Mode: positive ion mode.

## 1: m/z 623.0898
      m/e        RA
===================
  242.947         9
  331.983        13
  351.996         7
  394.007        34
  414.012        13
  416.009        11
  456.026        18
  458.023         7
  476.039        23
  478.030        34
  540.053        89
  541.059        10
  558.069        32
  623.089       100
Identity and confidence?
Tentative formulas, best first: C18H29N2O18P2+ (100% of fragment height). It comes off at 67 s.

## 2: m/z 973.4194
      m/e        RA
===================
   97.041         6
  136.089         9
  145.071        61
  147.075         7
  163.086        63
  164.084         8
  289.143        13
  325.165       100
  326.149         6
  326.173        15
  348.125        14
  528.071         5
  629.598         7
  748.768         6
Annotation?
Small ions: 147.075 C5H11N2O3+, 97.041 C4H5N2O+. It comes off at 428 s.

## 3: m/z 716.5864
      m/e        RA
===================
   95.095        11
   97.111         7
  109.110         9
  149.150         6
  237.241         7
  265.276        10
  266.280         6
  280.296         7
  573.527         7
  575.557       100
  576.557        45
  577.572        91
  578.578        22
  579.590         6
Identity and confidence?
Tentative formulas, best first: C44H78NO6+ (67% of fragment height). It comes off at 1180 s.

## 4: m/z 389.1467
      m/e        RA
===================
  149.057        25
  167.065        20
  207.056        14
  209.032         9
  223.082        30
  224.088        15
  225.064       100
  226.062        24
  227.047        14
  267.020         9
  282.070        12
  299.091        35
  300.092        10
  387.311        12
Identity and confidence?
Tentative formulas, best first: C18H21N4O6+ (81% of fragment height). It comes off at 1167 s.

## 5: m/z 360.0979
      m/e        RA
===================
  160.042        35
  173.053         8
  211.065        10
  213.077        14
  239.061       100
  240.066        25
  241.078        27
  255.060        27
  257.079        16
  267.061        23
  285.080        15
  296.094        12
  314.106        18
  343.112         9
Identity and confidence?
Not annotated. It comes off at 753 s.

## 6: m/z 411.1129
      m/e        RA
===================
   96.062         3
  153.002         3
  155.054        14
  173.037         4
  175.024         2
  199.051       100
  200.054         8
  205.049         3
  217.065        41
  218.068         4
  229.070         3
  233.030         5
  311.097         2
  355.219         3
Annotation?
Tentative formulas, best first: C16H19N4O9+ (87% of fragment height). It comes off at 222 s.

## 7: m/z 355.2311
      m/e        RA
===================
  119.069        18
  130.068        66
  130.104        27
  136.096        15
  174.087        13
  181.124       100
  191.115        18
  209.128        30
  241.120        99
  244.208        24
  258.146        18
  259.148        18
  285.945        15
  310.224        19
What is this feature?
Small ions: 136.096 C5H14NO3+, 119.069 C5H11O3+. It comes off at 303 s.

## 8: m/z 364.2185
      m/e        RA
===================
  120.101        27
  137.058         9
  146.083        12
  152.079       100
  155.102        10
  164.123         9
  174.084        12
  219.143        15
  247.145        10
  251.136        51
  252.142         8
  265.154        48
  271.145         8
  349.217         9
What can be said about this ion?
Small ions: 120.101 C5H14NO2+. It comes off at 560 s.

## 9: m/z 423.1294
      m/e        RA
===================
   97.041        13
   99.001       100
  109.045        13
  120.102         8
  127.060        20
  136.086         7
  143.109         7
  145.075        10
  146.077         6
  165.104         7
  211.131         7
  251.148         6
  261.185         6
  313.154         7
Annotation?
Small ions: 120.102 C5H14NO2+, 97.041 C4H5N2O+. It comes off at 413 s.

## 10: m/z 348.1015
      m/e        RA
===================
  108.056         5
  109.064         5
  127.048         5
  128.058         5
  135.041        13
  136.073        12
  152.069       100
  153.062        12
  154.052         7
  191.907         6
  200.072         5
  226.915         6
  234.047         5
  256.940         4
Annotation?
Tentative formulas, best first: C16H18N3O4S+ (79% of fragment height). Top candidate: [M+H]+ of C16H17N3O4S. Assuming C16H18N3O4S+: fragment formulas: 152.069 C8H10NO2+, 135.041 C3H7N2O4+, 108.056 C5H6N3+. It comes off at 1042 s.

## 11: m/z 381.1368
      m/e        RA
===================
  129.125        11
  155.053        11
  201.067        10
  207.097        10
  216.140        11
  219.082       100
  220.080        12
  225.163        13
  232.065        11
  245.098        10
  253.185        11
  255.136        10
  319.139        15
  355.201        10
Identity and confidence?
Tentative formulas, best first: C20H21N4O2S+ (87% of fragment height). Neutral losses: C6H10O5 to 219.082. It comes off at 137 s.

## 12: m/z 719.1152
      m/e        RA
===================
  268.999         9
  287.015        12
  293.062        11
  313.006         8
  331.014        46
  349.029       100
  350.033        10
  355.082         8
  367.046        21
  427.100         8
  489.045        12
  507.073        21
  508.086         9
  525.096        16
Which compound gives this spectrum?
Tentative formulas, best first: C28H31O20S+ (100% of fragment height). It comes off at 225 s.

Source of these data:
Species named by the depositors: Colostethus panamansis
Acquired on: maXis
Run details: medium: R2A broth; extract: ethyl acetate; setting: dorsal skin
Study: 3D molecular cartography of the Panamanian rocket frog Colostethus panamansis (Dendrobatidae)
